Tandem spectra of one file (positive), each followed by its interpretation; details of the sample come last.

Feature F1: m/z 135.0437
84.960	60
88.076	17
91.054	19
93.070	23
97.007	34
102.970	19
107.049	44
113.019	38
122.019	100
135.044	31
Tentative composition C8H7O2+. Another ion of the same compound would help confirm this. Some main peaks are unassigned, so the spectrum may be mixed. Retention 19 s.

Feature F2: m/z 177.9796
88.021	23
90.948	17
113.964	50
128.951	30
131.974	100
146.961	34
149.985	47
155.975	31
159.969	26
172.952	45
Likely inorganic or metal-containing ion. Confidence 0.80. Retention 25 s.

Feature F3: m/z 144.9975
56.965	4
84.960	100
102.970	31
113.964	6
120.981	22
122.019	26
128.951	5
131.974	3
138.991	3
Likely inorganic or metal-containing ion. Confidence 0.80. Retention 26 s.

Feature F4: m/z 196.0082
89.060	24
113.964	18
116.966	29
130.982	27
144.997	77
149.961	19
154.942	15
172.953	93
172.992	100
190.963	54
Likely inorganic or metal-containing ion. Confidence 0.80. Retention 27 s.

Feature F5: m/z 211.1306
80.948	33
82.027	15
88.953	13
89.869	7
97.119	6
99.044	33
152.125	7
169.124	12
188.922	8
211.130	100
Tentative composition C10H20NaO3+. Another ion of the same compound would help confirm this. Retention 226 s.

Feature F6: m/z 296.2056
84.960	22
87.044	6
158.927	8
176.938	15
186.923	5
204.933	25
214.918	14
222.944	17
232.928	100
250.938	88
Likely inorganic or metal-containing ion. Confidence 0.80. Retention 240 s.

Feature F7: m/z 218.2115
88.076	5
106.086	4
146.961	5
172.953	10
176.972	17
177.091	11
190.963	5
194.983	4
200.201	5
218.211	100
Composition C12H28NO2+; not identified further. Retention 276 s.

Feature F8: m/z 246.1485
58.066	15	C3H8N+
84.081	33	C5H10N+
102.091	80	C5H12NO+
124.087	13
169.086	9
176.972	12
183.081	29	C13H11O+
238.885	7
240.909	11
246.149	100	precursor
Tentatively 1-(dimethylamino)-3-naphthalen-1-yloxypropan-2-ol, CN(C)CC(O)COc1cccc2ccccc12 (C15H19NO2, [M+H]+). Confidence 0.65. Retention 284 s.
Ranked candidates for C15H19NO2 [M+H]+: 0.65 1-(dimethylamino)-3-naphthalen-1-yloxypropan-2-ol, CN(C)CC(O)COc1cccc2ccccc12 | 0.04 1-methoxy-N-methyl-3-naphthalen-1-yloxypropan-2-amine, CNC(COC)COc1cccc2ccccc12 | 0.31 not listed

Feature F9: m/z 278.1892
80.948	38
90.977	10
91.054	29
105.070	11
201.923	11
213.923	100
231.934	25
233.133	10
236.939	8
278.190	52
Tentative composition C20H24N+. Some main peaks are unassigned, so the spectrum may be mixed. Retention 369 s.

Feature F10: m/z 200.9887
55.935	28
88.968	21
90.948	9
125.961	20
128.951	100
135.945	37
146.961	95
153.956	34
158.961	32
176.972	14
Likely inorganic or metal-containing ion. Confidence 0.80. Retention 397 s.

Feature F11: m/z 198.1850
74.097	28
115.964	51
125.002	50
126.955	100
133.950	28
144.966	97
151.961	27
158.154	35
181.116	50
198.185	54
Tentative composition C12H24NO+. This spectrum alone may not be enough to confirm it. Some main peaks are unassigned, so the spectrum may be mixed. Retention 419 s.

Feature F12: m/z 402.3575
283.263	100	C18H35O2+
284.268	12
402.358	21	precursor
Tentative composition C23H48NO4+. Confidence 0.76. Retention 446 s.
Ranked candidates for C23H48NO4 [M]+: 0.30 2-hexadecanoyloxyethyl-bis(2-hydroxyethyl)-methylazanium, CCCCCCCCCCCCCCCC(=O)OCC[N+](C)(CCO)CCO | 0.70 not listed

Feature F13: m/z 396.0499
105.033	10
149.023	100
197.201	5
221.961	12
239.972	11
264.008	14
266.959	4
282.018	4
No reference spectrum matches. Candidate ion formulas, none certain: C15H14N3O8S+ (79% of fragment height). Mass differences fit C5H8O4 to 264.008. Retention 449 s.

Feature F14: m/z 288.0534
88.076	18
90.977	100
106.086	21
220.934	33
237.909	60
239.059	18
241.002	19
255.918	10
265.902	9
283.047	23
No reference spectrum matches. No formula scored well. Retention 449 s.

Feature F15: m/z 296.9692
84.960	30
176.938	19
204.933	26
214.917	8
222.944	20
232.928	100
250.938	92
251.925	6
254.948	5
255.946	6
Likely inorganic or metal-containing ion. Confidence 0.80. Retention 453 s.

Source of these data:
Instrument: Q Exactive
Preparation in this study: 80% ethanol extraction of NIST SRM 1950; UHPLC on Phenomenex Kinetex (1.3, 1.7, 2.6 um) and Luna (1.6 um Polar, PS) C18 columns; Thermo Q Exactive, positive mode, DDA MS2.
This injection: method: Luna 1.6 um C18 Polar; run type: pooled QC
Title: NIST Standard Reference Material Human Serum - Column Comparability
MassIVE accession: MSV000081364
